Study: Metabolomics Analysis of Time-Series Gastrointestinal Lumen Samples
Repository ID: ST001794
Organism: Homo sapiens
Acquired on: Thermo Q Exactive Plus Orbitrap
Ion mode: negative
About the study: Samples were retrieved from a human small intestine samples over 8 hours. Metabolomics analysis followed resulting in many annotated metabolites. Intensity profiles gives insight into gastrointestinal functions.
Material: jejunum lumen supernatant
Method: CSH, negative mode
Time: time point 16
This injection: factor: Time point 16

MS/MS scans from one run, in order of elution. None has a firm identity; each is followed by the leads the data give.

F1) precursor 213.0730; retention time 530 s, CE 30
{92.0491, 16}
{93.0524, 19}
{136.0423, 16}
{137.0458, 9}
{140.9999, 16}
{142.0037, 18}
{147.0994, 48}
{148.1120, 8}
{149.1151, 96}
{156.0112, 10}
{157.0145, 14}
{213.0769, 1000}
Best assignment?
Formula: undetermined. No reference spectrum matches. The spectrum may be mixed.

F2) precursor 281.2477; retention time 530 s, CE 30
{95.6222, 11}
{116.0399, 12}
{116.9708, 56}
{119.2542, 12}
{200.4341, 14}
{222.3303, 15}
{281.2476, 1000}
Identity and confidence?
Ion formula probably C18H33O2-. This scan alone may not settle the call.

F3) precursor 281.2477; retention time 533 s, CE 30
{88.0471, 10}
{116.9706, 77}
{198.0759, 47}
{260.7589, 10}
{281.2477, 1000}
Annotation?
Ion formula C18H33O2-; adduct and structure open.

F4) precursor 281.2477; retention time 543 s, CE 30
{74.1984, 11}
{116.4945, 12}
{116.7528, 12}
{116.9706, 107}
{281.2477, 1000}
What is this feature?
Ion formula C18H33O2-; adduct and structure open. This scan alone may not settle the call.

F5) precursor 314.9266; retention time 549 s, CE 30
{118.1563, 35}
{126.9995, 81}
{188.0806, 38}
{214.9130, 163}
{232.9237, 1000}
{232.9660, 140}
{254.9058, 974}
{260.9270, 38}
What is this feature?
Reads as inorganic or metal-containing ion.

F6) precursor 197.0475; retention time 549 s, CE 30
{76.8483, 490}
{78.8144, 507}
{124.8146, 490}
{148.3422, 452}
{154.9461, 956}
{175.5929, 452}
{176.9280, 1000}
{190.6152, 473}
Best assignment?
Reads as inorganic or metal-containing ion. This scan alone may not settle the call.

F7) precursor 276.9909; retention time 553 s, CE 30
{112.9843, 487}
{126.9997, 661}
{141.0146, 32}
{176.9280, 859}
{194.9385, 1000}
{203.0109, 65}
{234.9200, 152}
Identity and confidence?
Reads as inorganic or metal-containing ion.

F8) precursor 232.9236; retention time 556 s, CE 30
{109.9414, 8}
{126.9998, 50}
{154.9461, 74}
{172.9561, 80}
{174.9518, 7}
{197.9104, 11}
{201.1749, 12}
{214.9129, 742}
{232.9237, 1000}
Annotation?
Reads as inorganic or metal-containing ion.

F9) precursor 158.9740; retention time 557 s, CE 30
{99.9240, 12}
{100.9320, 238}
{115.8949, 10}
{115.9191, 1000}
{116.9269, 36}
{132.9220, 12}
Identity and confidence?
Reads as inorganic or metal-containing ion.

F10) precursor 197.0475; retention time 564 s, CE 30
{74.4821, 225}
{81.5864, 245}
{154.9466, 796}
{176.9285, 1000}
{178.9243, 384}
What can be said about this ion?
Reads as inorganic or metal-containing ion. This scan alone may not settle the call.

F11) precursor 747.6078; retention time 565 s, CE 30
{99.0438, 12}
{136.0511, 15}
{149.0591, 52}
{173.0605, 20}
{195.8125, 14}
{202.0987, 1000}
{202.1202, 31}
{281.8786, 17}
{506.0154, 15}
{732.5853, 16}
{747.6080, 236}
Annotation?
Ion formula probably C53H79O2-. Likely class: Prenol lipids.
Annotated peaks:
  m/z 747.6080 precursor
  m/z 202.0987 C13H14O2-•
  m/z 149.0591 C9H9O2-
Chance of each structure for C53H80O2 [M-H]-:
  Plastoquinone, CC(C)=CCCC(C)=CCCC(C)=CCCC(C)=CCCC(C)=CCCC(C)=CCCC(C)=CCCC(C)=CCCC(C)=CCC1=CC(=O)C(C)=C(C)C1=O (12%)
  something else (88%)

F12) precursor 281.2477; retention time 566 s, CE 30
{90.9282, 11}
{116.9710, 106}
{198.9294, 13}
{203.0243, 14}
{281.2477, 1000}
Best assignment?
Ion formula C18H33O2-; adduct and structure open.

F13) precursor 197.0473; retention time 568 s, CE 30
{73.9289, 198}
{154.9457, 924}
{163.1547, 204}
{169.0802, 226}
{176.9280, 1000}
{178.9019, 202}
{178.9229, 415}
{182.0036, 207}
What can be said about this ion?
Reads as inorganic or metal-containing ion.

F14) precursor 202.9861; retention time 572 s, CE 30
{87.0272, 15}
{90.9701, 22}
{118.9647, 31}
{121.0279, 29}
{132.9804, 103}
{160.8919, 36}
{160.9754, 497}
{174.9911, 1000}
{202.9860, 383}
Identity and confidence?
Precursor loses CO to 174.9911, C2H2O to 160.9754. Tentative formulas, best first: C6H4ClN2O4-, score 0.41. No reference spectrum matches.

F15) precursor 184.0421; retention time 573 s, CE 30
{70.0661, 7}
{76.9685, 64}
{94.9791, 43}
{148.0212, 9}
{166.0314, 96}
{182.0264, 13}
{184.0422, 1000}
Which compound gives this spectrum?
Precursor loses H2O to 166.0314. Formula: undetermined. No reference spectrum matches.

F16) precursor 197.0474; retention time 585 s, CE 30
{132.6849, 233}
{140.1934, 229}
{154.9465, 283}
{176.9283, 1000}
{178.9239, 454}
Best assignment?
Reads as inorganic or metal-containing ion. This scan alone may not settle the call.
